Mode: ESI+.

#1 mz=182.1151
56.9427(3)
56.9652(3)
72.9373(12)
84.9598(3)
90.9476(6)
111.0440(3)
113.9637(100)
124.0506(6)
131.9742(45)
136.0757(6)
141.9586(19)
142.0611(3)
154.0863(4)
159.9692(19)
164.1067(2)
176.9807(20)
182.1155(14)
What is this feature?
Composition C8H17NNaO2+; not identified further. Another ion of the same compound would help confirm this. Some main peaks are unassigned, so the spectrum may be mixed. RT 52 s.

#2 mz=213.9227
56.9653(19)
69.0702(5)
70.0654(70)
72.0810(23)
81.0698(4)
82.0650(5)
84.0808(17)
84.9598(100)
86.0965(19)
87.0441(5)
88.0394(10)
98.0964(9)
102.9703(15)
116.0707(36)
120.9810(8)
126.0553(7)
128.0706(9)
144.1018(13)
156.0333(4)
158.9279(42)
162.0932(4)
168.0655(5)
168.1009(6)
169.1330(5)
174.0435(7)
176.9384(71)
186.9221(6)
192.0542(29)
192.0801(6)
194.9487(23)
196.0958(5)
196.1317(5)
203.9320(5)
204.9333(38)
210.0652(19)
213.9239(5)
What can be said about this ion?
No confident formula. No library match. RT 53 s.

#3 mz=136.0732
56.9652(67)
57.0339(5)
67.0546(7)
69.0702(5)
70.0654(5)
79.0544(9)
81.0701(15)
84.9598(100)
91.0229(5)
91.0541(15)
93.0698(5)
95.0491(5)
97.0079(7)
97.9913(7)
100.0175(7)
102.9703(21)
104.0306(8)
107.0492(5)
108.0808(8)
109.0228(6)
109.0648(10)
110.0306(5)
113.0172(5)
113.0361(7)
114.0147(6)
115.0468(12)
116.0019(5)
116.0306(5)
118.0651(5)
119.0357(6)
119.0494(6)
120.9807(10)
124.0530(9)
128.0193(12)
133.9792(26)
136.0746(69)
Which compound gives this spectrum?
Composition C6H11NNaO+; not identified further. Another ion of the same compound would help confirm this. Some main peaks are unassigned, so the spectrum may be mixed. RT 56 s.

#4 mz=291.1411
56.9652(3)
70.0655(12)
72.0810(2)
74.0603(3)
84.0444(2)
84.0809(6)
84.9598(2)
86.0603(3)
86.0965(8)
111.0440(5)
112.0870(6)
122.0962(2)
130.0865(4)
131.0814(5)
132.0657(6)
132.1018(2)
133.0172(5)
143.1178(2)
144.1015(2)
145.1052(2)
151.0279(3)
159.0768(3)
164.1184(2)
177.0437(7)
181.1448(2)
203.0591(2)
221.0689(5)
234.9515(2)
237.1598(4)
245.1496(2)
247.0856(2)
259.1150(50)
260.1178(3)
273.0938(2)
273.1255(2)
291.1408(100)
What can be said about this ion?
Losses from the precursor: CH4O to 259.1150. Fragments with one fitting formula: 132.0657 C5H10NO3+, 131.0814 C5H11N2O2+, 130.0865 C6H12NO2+, 112.0870 C5H10N3+, 111.0440 C6H7O2+, 86.0965 C5H12N+, 86.0603 C4H8NO+, 84.0809 C5H10N+, 74.0603 C3H8NO+, 70.0655 C4H8N+. Possible markers: 86.0965 (leucine or isoleucine immonium), 70.0655 (proline immonium). Formula candidates: C9H19N6O5+ (67% of fragment height). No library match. RT 56 s.

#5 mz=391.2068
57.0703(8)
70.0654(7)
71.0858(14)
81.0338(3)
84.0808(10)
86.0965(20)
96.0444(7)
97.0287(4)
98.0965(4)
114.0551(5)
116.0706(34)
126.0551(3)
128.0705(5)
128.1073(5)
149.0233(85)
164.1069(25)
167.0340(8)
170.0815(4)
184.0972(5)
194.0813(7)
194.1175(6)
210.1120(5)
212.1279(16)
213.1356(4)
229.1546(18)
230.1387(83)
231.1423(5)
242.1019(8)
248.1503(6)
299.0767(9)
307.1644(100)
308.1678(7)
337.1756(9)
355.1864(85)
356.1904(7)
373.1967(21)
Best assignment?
C17H31N2O8+; most likely C17H30N2O8 as [M+H]+. No structure assigned. A better scan would help confirm this. RT 48 s.
Annotated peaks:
m/z 57.0703 C4H9+
m/z 70.0654 C4H8N+
m/z 71.0858 C5H11+
m/z 84.0808 C5H10N+
m/z 86.0965 C5H12N+
m/z 96.0444 C5H6NO+
m/z 97.0287 C5H5O2+
m/z 114.0551 C5H8NO2+
m/z 116.0706 C5H10NO2+
m/z 128.0705 C6H10NO2+
m/z 128.1073 C7H14NO+
m/z 149.0233 C8H5O3+
m/z 164.1069 C10H14NO+
m/z 167.0340 C8H7O4+
m/z 184.0972 C9H14NO3+
m/z 194.0813 C10H12NO3+ (C7H19NO5 lost)
m/z 194.1175 C11H16NO2+ (C6H15NO6 lost)
m/z 210.1120 C11H16NO3+ (C6H15NO5 lost)
m/z 212.1279 C11H18NO3+ (C6H13NO5 lost)
m/z 229.1546 C11H21N2O3+ (C6H10O5 lost)
m/z 230.1387 C11H20NO4+ (C6H11NO4 lost)
m/z 242.1019 C11H16NO5+ (C6H15NO3 lost)
m/z 248.1503 C11H22NO5+ (C6H9NO3 lost)
m/z 307.1644 C16H23N2O4+ (CH8O4 lost)
m/z 337.1756 C17H25N2O5+ (3 H2O lost)
m/z 355.1864 C17H27N2O6+ (2 H2O lost)
m/z 373.1967 C17H29N2O7+ (H2O lost)

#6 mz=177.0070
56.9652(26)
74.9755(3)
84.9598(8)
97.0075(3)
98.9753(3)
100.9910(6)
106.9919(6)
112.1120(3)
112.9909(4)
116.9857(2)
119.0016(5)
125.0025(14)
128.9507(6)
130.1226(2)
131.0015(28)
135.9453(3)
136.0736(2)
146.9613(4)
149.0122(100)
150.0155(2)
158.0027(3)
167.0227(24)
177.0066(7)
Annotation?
Likely metal adduct ion. RT 55 s.

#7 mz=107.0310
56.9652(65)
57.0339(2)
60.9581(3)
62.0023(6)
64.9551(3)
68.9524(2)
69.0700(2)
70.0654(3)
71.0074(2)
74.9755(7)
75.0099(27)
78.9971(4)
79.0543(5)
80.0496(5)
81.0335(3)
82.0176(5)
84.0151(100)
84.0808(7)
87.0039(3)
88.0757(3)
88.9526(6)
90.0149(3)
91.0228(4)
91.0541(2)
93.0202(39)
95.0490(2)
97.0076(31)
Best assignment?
No confident formula. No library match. RT 55 s.

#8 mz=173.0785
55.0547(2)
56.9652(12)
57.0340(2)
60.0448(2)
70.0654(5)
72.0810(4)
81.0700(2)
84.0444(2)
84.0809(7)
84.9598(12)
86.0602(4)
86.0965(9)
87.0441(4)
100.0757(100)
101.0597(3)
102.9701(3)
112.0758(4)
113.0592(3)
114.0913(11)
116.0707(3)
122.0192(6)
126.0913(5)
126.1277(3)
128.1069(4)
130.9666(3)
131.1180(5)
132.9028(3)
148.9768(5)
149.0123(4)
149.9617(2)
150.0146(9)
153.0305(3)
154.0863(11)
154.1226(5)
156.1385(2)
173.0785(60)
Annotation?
Best ion formula, uncertain: C6H14NaO4+. The call may need more than this one scan. Some main peaks are unassigned, so the spectrum may be mixed. RT 53 s.

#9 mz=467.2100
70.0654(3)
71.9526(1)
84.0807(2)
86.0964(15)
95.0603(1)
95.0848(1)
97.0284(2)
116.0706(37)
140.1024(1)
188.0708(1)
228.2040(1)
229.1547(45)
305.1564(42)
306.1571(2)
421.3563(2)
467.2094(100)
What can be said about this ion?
Losses from the precursor: C6H10O5 to 305.1564. Fragments with one fitting formula: 116.0706 C5H10NO2+, 86.0964 C5H12N+, 70.0654 C4H8N+. Possible markers: 86.0964 (leucine or isoleucine immonium). Formula candidates: C25H31N4O3S+ (84% of fragment height). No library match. RT 52 s.

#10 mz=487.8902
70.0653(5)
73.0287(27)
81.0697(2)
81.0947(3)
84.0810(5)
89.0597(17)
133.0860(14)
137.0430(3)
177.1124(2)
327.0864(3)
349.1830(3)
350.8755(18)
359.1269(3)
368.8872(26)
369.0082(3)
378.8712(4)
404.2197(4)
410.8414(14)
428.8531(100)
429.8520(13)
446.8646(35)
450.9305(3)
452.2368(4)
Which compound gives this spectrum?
Likely inorganic or metal-containing ion. RT 55 s.

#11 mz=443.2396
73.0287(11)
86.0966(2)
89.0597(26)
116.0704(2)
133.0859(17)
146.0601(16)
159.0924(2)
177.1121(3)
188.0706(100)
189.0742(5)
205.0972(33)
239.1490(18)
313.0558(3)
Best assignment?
Fragments with one fitting formula: 89.0597 C4H9O2+, 73.0287 C3H5O2+. Possible markers: 89.0597 (polyethylene glycol unit). Formula candidates: C21H35N2O8+ (92% of fragment height). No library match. RT 50 s.

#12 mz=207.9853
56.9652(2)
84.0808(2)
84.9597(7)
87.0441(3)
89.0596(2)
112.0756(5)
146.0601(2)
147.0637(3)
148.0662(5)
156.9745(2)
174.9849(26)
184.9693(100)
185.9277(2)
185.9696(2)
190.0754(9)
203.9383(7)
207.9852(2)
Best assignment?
Likely inorganic or metal-containing ion. RT 49 s.

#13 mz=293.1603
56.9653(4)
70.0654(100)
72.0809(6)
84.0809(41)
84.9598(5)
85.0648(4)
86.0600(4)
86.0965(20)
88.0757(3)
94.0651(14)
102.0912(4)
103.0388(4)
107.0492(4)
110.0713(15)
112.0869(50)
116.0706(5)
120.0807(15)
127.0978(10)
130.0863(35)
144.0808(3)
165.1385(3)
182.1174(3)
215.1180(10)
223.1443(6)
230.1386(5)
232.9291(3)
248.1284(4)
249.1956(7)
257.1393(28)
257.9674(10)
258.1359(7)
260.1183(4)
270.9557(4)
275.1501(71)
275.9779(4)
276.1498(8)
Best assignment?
Best ion formula, uncertain: C14H21N4O3+. Likely class: Carboxylic acids and derivatives. A better scan would help confirm this. RT 56 s.
Annotated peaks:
m/z 70.0654 C4H8N+
m/z 72.0809 C4H10N+
m/z 84.0809 C5H10N+
m/z 86.0600 C4H8NO+
m/z 86.0965 C5H12N+
m/z 94.0651 C6H8N+ (C8H13N3O3 lost)
m/z 110.0713 C5H8N3+ (C9H13NO3 lost)
m/z 112.0869 C5H10N3+ (C9H11NO3 lost)
m/z 116.0706 C5H10NO2+ (C9H11N3O lost)
m/z 120.0807 C8H10N+ (C6H11N3O3 lost)
m/z 127.0978 C5H11N4+ (C9H10O3 lost)
m/z 130.0863 C6H12NO2+ (C8H9N3O lost)
m/z 215.1180 C13H15N2O+ (CH6N2O2 lost)
m/z 223.1443 C12H19N2O2+ (C2H2N2O lost)
m/z 257.1393 C14H17N4O+ (2 H2O lost)
m/z 275.1501 C14H19N4O2+ (H2O lost)

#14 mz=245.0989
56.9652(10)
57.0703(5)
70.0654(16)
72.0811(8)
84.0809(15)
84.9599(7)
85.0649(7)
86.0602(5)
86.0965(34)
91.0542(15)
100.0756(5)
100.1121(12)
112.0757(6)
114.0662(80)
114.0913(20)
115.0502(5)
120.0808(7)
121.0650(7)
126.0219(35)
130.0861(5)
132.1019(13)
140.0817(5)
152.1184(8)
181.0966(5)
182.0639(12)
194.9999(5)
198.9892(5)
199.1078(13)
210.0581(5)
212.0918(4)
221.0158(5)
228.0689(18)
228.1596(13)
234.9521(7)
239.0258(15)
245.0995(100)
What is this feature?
Fragments with one fitting formula: 140.0817 C6H10N3O+, 121.0650 C8H9O+, 114.0662 C4H8N3O+, 100.0756 C5H10NO+, 91.0542 C7H7+, 85.0649 C5H9O+, 57.0703 C4H9+. Possible markers: 91.0542 (benzyl or tropylium). No confident formula. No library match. RT 54 s.

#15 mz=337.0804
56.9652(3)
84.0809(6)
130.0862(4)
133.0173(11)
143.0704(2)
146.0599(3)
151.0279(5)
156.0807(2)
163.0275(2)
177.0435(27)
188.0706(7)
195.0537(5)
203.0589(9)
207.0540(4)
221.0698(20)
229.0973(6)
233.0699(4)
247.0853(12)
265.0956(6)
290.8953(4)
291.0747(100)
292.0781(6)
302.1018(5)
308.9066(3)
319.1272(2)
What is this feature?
Likely metal adduct ion. RT 52 s.

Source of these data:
Organism or sample type: Homo sapiens
Acquired on: Q Exactive
Study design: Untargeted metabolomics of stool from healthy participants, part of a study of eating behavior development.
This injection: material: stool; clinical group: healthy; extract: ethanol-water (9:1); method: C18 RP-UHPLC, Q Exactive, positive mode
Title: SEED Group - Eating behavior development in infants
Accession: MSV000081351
